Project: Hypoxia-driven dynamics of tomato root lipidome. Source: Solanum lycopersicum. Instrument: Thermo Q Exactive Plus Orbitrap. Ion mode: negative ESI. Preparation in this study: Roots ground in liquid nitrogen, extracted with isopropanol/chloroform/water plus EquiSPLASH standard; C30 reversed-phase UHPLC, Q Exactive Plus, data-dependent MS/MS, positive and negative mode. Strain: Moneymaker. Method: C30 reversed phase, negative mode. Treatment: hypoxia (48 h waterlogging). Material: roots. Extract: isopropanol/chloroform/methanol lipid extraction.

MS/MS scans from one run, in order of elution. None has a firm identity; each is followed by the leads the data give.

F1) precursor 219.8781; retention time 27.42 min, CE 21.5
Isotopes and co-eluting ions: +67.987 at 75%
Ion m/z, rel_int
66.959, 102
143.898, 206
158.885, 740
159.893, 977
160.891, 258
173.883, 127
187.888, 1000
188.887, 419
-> Reads as inorganic or metal-containing ion.

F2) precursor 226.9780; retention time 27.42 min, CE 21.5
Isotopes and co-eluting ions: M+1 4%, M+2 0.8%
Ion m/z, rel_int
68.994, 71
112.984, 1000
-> Reads as inorganic or metal-containing ion. This scan alone may not settle the call.

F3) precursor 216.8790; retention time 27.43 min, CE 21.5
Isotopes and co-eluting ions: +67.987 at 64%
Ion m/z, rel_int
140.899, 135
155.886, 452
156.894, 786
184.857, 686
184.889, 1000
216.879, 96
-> Reads as inorganic or metal-containing ion.

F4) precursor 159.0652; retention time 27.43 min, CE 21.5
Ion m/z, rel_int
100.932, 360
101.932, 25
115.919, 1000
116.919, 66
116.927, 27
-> Reads as inorganic or metal-containing ion. The spectrum may be mixed.

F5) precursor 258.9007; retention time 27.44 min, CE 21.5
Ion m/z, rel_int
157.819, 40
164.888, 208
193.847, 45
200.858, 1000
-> Reads as inorganic or metal-containing ion.

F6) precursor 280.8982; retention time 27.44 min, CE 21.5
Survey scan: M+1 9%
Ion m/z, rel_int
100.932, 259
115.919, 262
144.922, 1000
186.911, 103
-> Reads as inorganic or metal-containing ion.

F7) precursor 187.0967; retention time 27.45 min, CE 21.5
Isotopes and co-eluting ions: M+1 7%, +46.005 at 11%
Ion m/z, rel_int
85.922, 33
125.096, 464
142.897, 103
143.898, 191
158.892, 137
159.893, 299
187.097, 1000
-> Reads as inorganic or metal-containing ion. This scan alone may not settle the call.

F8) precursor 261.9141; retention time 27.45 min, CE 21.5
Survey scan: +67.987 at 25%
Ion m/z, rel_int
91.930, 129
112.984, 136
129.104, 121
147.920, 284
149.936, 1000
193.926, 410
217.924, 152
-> Reads as inorganic or metal-containing ion.

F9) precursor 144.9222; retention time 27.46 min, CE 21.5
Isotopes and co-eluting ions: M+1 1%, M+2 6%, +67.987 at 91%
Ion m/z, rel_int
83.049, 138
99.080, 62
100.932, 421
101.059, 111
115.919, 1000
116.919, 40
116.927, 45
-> Reads as inorganic or metal-containing ion.

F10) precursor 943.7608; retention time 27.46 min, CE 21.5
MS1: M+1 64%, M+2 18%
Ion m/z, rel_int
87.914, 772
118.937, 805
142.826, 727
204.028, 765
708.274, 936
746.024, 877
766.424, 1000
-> Ion formula probably C58H103O9-. This scan alone may not settle the call. Much of the strong signal is not assigned to this ion.

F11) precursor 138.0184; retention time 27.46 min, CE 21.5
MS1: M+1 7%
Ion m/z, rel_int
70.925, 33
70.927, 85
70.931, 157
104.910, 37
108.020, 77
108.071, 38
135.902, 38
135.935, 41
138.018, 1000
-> Reads as inorganic or metal-containing ion. This scan alone may not settle the call.

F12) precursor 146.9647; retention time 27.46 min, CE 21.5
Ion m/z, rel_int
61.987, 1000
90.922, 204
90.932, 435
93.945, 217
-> Reads as inorganic or metal-containing ion. The spectrum may be mixed.

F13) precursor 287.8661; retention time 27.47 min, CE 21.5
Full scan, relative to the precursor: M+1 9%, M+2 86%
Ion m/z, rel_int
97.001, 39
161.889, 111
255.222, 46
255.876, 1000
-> Reads as inorganic or metal-containing ion.

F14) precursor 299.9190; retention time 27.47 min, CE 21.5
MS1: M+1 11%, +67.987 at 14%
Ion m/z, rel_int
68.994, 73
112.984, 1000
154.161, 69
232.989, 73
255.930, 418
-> Reads as inorganic or metal-containing ion.

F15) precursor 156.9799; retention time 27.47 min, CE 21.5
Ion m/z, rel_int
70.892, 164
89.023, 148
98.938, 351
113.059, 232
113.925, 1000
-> Reads as inorganic or metal-containing ion. The spectrum may be mixed.

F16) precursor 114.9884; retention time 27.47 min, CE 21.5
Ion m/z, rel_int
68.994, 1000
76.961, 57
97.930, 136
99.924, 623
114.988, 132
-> Reads as inorganic or metal-containing ion. This scan alone may not settle the call.

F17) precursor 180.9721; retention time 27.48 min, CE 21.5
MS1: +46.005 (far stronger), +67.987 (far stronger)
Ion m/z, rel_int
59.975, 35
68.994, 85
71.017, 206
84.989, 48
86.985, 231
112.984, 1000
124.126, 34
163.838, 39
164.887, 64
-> Reads as inorganic or metal-containing ion.

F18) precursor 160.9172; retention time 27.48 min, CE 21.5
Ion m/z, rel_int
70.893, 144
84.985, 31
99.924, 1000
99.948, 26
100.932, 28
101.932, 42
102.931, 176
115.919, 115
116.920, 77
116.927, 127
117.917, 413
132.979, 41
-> Reads as inorganic or metal-containing ion. The spectrum may be mixed.

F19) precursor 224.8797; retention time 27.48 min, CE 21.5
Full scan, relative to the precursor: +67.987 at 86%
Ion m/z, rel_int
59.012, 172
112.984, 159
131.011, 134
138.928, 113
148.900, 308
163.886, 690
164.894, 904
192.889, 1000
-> Reads as inorganic or metal-containing ion.
